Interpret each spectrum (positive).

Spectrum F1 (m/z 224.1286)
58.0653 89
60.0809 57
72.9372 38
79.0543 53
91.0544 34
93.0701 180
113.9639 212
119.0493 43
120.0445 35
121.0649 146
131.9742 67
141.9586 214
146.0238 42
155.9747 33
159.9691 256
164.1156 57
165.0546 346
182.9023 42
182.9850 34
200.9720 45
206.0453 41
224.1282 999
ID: Composition C12H18NO3+; not identified further. Observed at 231 s.

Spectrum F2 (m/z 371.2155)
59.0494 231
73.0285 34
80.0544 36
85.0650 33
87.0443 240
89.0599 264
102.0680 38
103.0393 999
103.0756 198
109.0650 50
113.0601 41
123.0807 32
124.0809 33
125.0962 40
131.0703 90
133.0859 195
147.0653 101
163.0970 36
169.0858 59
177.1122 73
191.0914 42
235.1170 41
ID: Fragments with one fitting formula: 103.0756 C5H11O2+, 103.0393 C4H7O3+, 89.0599 C4H9O2+, 87.0443 C4H7O2+, 59.0494 C3H7O+. Often a marker: 89.0599 (polyethylene glycol unit); isomers are possible. Formula: undetermined. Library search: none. Observed at 231 s.

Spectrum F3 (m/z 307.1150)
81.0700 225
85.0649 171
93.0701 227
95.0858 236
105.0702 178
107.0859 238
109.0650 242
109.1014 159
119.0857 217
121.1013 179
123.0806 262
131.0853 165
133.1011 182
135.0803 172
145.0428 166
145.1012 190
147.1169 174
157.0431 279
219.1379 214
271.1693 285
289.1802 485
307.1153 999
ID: Tentative composition C14H20NaO6+. This ion alone may not settle the call. Observed at 233 s.
Peaks:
  81.0700 C6H9+
  85.0649 C5H9O+
  93.0701 C7H9+
  95.0858 C7H11+
  105.0702 C8H9+
  107.0859 C8H11+
  109.0650 C7H9O+
  109.1014 C8H13+
  119.0857 C9H11+
  121.1013 C9H13+
  123.0806 C8H11O+
  131.0853 C10H11+
  133.1011 C10H13+
  135.0803 C9H11O+
  145.1012 C11H13+
  147.1169 C11H15+
  307.1153 C14H20NaO6+ precursor

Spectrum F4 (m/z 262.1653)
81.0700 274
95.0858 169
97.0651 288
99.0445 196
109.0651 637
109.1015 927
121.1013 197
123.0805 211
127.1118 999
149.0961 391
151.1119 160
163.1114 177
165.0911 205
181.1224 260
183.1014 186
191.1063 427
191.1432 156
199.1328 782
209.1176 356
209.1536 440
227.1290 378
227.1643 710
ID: C12H24NO5+; most likely C12H20O5 as [M+NH4]+. No structure assigned. Observed at 234 s.
Peaks:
  81.0700 C6H9+
  95.0858 C7H11+
  97.0651 C6H9O+
  99.0445 C5H7O2+
  109.0651 C7H9O+
  109.1015 C8H13+
  121.1013 C9H13+
  123.0805 C8H11O+
  127.1118 C8H15O+
  149.0961 C10H13O+
  151.1119 C10H15O+
  163.1114 C11H15O+ (loss of CH9NO4)
  165.0911 C10H13O2+ (loss of C2H11NO3)
  181.1224 C11H17O2+ (loss of CH7NO3)
  183.1014 C10H15O3+ (loss of C2H9NO2)
  191.1063 C12H15O2+ (loss of H9NO3)
  199.1328 C11H19O3+ (loss of CH5NO2)
  209.1176 C12H17O3+ (loss of 2 H2O + NH3)
  227.1290 C12H19O4+ (loss of H2O + NH3)

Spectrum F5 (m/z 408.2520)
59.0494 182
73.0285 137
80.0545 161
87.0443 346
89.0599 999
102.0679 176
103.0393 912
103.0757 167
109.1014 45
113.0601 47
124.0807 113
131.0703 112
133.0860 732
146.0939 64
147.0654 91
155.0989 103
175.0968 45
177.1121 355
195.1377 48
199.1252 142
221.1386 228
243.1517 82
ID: Fragments with one fitting formula: 103.0757 C5H11O2+, 103.0393 C4H7O3+, 89.0599 C4H9O2+, 87.0443 C4H7O2+, 73.0285 C3H5O2+, 59.0494 C3H7O+. Often a marker: 89.0599 (polyethylene glycol unit); isomers are possible. Ranked ion formulas (unconfirmed): C19H39NO6P+ (92% of fragment height). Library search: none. Observed at 234 s.

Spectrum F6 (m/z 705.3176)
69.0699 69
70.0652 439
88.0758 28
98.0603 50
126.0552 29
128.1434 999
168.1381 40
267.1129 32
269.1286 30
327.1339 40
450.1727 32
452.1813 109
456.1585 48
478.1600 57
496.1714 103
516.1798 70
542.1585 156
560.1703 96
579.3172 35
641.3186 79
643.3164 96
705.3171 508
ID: Fragments with one fitting formula: 128.1434 C8H18N+, 98.0603 C5H8NO+, 70.0652 C4H8N+, 69.0699 C5H9+. Often a marker: 70.0652 (proline immonium); isomers are possible. Formula: undetermined. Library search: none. Observed at 238 s.

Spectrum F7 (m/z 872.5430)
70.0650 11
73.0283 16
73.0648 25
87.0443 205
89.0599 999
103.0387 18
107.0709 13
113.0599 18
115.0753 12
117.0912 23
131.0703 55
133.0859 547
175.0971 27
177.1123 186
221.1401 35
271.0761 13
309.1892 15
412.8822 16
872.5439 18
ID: [M+NH4]+ of C38H78O20, probably OCCOCCOCCOCCOCCOCCOCCOCCOCCOCCOCCOCCOCCOCCOCCOCCOCCOCCOCCO. Likely class: Organooxygen compounds. Observed at 238 s.
Structure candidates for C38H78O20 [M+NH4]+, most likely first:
  OCCOCCOCCOCCOCCOCCOCCOCCOCCOCCOCCOCCOCCOCCOCCOCCOCCOCCOCCO 0.73
  other 0.27
Peaks:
  87.0443 C4H7O2+
  89.0599 C4H9O2+ (piece *CCOCCO)
  131.0703 C6H11O3+
  133.0859 C6H13O3+ (piece *CCOCCOCCO)
  177.1123 C8H17O4+ (piece *CCOCCOCCOCCO)
  872.5439 C38H82NO20+ precursor

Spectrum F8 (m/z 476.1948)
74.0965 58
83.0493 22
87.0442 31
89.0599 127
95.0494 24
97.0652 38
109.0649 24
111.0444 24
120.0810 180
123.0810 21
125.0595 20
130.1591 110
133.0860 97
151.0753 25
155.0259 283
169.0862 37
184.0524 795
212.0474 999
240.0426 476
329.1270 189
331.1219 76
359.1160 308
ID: Fragments with one fitting formula: 130.1591 C8H20N+, 120.0810 C8H10N+, 89.0599 C4H9O2+, 74.0965 C4H12N+. Often a marker: 120.0810 (phenylalanine immonium); isomers are possible. Formula: undetermined. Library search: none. Observed at 239 s.

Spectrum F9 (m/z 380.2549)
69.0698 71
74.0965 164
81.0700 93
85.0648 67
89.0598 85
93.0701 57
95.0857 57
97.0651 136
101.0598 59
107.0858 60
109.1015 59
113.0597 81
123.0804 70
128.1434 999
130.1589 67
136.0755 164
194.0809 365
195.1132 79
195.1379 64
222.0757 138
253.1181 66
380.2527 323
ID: C20H34N3O4+; most likely C20H33N3O4 as [M+H]+. No structure assigned. Observed at 239 s.
Structure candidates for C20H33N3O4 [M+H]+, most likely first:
  C=C(COC1CCCCO1)c1cc(NC(=O)C(C)(C)N(C)C(C)CC)on1 0.25
  other 0.75
Peaks:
  69.0698 C5H9+
  74.0965 C4H12N+
  81.0700 C6H9+
  85.0648 C5H9O+
  93.0701 C7H9+
  95.0857 C7H11+
  97.0651 C6H9O+
  101.0598 C5H9O2+
  107.0858 C8H11+
  109.1015 C8H13+
  113.0597 C6H9O2+
  123.0804 C8H11O+
  128.1434 C8H18N+
  130.1589 C8H20N+
  136.0755 C8H10NO+
  194.0809 C10H12NO3+
  195.1132 C10H15N2O2+
  195.1379 C12H19O2+
  222.0757 C11H12NO4+
  253.1181 C12H17N2O4+
  380.2527 C20H34N3O4+ precursor

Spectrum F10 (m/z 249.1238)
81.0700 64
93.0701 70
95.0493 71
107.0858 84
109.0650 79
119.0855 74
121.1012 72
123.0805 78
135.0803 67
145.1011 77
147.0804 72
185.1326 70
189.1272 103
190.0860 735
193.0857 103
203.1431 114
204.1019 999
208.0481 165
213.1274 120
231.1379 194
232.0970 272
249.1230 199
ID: Tentative composition C13H17N2O3+. The call may need more than this one scan. Observed at 242 s.
Peaks:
  81.0700 C6H9+
  93.0701 C7H9+
  95.0493 C6H7O+
  107.0858 C8H11+
  109.0650 C7H9O+
  119.0855 C9H11+
  121.1012 C9H13+
  123.0805 C8H11O+
  135.0803 C9H11O+
  145.1011 C11H13+
  147.0804 C10H11O+
  190.0860 C11H12NO2+ (loss of C2H5NO)
  193.0857 C11H13O3+ (loss of C2H4N2)
  204.1019 C12H14NO2+ (loss of CH3NO)
  232.0970 C13H14NO3+ (loss of NH3)
  249.1230 C13H17N2O3+ precursor

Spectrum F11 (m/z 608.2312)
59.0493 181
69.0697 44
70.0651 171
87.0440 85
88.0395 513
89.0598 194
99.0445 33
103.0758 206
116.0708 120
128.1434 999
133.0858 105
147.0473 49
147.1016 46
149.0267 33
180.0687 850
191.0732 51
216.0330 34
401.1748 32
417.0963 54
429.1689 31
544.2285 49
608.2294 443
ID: Fragments with one fitting formula: 128.1434 C8H18N+, 116.0708 C5H10NO2+, 103.0758 C5H11O2+, 89.0598 C4H9O2+, 88.0395 C3H6NO2+, 87.0440 C4H7O2+, 70.0651 C4H8N+, 59.0493 C3H7O+. Often a marker: 89.0598 (polyethylene glycol unit), 70.0651 (proline immonium); isomers are possible. Formula: undetermined. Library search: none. Observed at 244 s.

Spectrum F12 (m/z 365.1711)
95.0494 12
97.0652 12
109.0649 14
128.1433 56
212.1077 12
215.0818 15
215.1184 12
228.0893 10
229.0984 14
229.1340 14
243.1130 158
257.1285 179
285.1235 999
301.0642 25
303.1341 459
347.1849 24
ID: C18H25N2O6+; most likely C18H24N2O6 as [M+H]+. No structure assigned. Observed at 247 s.
Peaks:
  128.1433 C8H18N+
  243.1130 C14H15N2O2+
  257.1285 C15H17N2O2+
  285.1235 C16H17N2O3+ (loss of C2H8O3)
  303.1341 C16H19N2O4+ (loss of C2H6O2)

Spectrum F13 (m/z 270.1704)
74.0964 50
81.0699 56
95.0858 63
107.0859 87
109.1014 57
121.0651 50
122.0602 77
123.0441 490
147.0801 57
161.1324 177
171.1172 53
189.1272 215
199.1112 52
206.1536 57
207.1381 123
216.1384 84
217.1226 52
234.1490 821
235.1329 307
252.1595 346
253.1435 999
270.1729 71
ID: C14H24NO4+; most likely C14H23NO4 as [M+H]+. No structure assigned. Observed at 262 s.
Peaks:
  74.0964 C4H12N+
  81.0699 C6H9+
  95.0858 C7H11+
  107.0859 C8H11+
  109.1014 C8H13+
  121.0651 C8H9O+
  122.0602 C7H8NO+
  123.0441 C7H7O2+
  147.0801 C10H11O+
  161.1324 C12H17+
  171.1172 C13H15+ (loss of CH9NO4)
  189.1272 C13H17O+ (loss of CH7NO3)
  199.1112 C14H15O+ (loss of H9NO3)
  206.1536 C13H20NO+ (loss of CH2O2 + H2O)
  207.1381 C13H19O2+ (loss of CH5NO2)
  216.1384 C14H18NO+ (loss of 3 H2O)
  217.1226 C14H17O2+ (loss of 2 H2O + NH3)
  234.1490 C14H20NO2+ (loss of 2 H2O)
  235.1329 C14H19O3+ (loss of H2O + NH3)
  252.1595 C14H22NO3+ (loss of H2O)
  253.1435 C14H21O4+ (loss of NH3)
  270.1729 C14H24NO4+ precursor

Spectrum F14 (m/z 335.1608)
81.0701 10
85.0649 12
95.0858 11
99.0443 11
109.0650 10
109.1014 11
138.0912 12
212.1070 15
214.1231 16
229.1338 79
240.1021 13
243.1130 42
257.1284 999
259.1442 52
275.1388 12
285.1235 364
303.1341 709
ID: C17H23N2O5+; most likely C17H22N2O5 as [M+H]+. No structure assigned. Observed at 263 s.
Peaks:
  229.1338 C14H17N2O+
  243.1130 C14H15N2O2+ (loss of C3H8O3)
  257.1284 C15H17N2O2+ (loss of C2H6O3)
  259.1442 C15H19N2O2+ (loss of C2H4O3)
  285.1235 C16H17N2O3+ (loss of CH6O2)
  303.1341 C16H19N2O4+ (loss of CH4O)

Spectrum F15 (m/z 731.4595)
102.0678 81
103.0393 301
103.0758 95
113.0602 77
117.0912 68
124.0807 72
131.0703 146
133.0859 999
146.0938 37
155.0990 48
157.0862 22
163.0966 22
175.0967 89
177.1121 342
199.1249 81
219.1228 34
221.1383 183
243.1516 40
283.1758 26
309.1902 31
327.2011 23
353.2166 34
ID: Fragments with one fitting formula: 117.0912 C6H13O2+, 113.0602 C6H9O2+, 103.0758 C5H11O2+, 103.0393 C4H7O3+. Formula: undetermined. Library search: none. Observed at 264 s.

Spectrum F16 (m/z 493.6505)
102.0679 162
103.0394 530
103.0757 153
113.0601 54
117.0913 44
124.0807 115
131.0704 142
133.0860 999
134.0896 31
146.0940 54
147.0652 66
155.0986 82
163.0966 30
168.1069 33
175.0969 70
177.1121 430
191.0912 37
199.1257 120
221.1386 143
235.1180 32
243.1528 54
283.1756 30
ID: Fragments with one fitting formula: 113.0601 C6H9O2+, 103.0757 C5H11O2+, 103.0394 C4H7O3+. Formula: undetermined. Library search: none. Observed at 265 s.

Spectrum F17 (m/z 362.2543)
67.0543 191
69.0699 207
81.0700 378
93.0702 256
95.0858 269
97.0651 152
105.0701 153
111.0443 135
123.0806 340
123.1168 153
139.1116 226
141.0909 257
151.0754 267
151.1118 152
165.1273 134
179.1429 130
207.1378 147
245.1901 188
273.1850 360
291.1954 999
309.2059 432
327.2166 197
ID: Tentatively delta14-9-PhytoF, CCC(O)C=CC(O)C1CC(O)C(CCCCCCCC(=O)O)O1 or a related isomer (C18H32O6, [M+NH4]+). Observed at 272 s.
Structure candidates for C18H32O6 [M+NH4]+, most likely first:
  delta14-10-PhytoF, CCC(O)C=CC1OC(C(O)CCCCCCCC(=O)O)CC1O 0.07
  delta14-9-PhytoF, CCC(O)C=CC(O)C1CC(O)C(CCCCCCCC(=O)O)O1 0.05
  delta10-13-PhytoF, CCC1OC(C(O)C=CC(O)CCCCCCCC(=O)O)CC1O 0.03
  other 0.85
Peaks:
  67.0543 C5H7+
  69.0699 C5H9+
  81.0700 C6H9+
  93.0702 C7H9+
  95.0858 C7H11+
  97.0651 C6H9O+
  105.0701 C8H9+
  111.0443 C6H7O2+
  123.0806 C8H11O+
  123.1168 C9H15+
  139.1116 C9H15O+
  141.0909 C8H13O2+
  151.0754 C9H11O2+
  151.1118 C10H15O+
  165.1273 C11H17O+
  179.1429 C12H19O+
  245.1901 C17H25O+
  273.1850 C18H25O2+ (loss of H11NO4)
  291.1954 C18H27O3+ (loss of H9NO3)
  309.2059 C18H29O4+ (loss of 2 H2O + NH3)
  327.2166 C18H31O5+ (loss of H2O + NH3)

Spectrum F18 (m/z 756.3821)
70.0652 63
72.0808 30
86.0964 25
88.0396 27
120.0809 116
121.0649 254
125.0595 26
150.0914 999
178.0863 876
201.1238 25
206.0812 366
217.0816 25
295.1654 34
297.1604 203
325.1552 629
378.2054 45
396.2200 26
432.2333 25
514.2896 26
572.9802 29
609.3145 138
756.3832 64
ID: Fragments with one fitting formula: 120.0809 C8H10N+, 70.0652 C4H8N+. Formula: undetermined. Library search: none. Observed at 273 s.

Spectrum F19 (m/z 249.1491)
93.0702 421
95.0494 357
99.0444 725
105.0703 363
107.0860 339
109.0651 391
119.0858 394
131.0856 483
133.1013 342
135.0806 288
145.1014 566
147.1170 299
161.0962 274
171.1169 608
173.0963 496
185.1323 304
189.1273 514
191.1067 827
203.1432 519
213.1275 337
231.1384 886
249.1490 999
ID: Composition C15H21O3+; not identified further. A better scan would help confirm this. Observed at 275 s.
Peaks:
  93.0702 C7H9+
  95.0494 C6H7O+
  99.0444 C5H7O2+
  105.0703 C8H9+
  107.0860 C8H11+
  109.0651 C7H9O+
  119.0858 C9H11+
  131.0856 C10H11+
  133.1013 C10H13+
  135.0806 C9H11O+
  145.1014 C11H13+
  147.1170 C11H15+
  161.0962 C11H13O+ (loss of C4H8O2)
  171.1169 C13H15+ (loss of C2H6O3)
  173.0963 C12H13O+ (loss of C3H8O2)
  185.1323 C14H17+ (loss of CH2O2 + H2O)
  189.1273 C13H17O+ (loss of C2H4O2)
  191.1067 C12H15O2+ (loss of C3H6O)
  203.1432 C14H19O+ (loss of CH2O2)
  213.1275 C15H17O+ (loss of 2 H2O)
  231.1384 C15H19O2+ (loss of H2O)
  249.1490 C15H21O3+ precursor

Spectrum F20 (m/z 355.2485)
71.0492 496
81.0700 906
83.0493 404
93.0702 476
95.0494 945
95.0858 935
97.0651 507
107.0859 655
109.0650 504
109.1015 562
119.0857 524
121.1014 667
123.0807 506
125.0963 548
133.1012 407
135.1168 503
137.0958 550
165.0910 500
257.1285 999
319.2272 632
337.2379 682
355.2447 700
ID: Mass differences fit H2O to 337.2379, 2 H2O to 319.2272. Fragments with one fitting formula: 135.1168 C10H15+, 133.1012 C10H13+, 125.0963 C8H13O+, 123.0807 C8H11O+, 121.1014 C9H13+, 119.0857 C9H11+, 109.1015 C8H13+, 109.0650 C7H9O+, 107.0859 C8H11+, 97.0651 C6H9O+, 95.0858 C7H11+, 95.0494 C6H7O+, 93.0702 C7H9+, 81.0700 C6H9+. Formula: undetermined. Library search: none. Observed at 278 s.

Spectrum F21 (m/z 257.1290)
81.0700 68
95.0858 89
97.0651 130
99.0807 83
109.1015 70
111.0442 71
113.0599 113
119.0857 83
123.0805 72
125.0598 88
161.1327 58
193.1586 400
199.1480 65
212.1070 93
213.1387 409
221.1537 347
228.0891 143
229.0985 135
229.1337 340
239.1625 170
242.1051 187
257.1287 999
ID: Tentative composition C15H17N2O2+. Observed at 281 s.
Peaks:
  81.0700 C6H9+
  95.0858 C7H11+
  97.0651 C6H9O+
  99.0807 C6H11O+
  109.1015 C8H13+
  111.0442 C6H7O2+
  113.0599 C6H9O2+
  119.0857 C9H11+
  123.0805 C8H11O+
  125.0598 C7H9O2+
  161.1327 C12H17+ (loss of C3N2O2)
  212.1070 C14H14NO+ (loss of CH3NO)
  213.1387 C14H17N2+ (loss of CO2)
  228.0891 C13H12N2O2+•
  229.0985 C13H13N2O2+ (loss of C2H4)
  229.1337 C14H17N2O+ (loss of CO)
  242.1051 C14H14N2O2+•
  257.1287 C15H17N2O2+ precursor

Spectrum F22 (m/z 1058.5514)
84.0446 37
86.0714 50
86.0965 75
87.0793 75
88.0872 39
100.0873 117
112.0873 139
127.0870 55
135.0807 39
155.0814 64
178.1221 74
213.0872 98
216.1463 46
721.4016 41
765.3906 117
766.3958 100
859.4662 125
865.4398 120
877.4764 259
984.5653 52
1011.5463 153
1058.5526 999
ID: Fragments with one fitting formula: 135.0807 C9H11O+, 127.0870 C6H11N2O+, 88.0872 C3H10N3+, 86.0965 C5H12N+, 84.0446 C4H6NO+. Often a marker: 86.0965 (leucine or isoleucine immonium); isomers are possible. Formula: undetermined. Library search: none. Observed at 282 s.

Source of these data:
Species named by the depositors: Cyanobacteria
Instrument: Q Exactive
Preparation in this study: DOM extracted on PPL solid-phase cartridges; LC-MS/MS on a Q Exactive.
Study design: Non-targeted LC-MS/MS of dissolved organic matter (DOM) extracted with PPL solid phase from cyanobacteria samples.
Material: dissolved organic matter PPL extract
Extract: PPL solid phase extraction
Title: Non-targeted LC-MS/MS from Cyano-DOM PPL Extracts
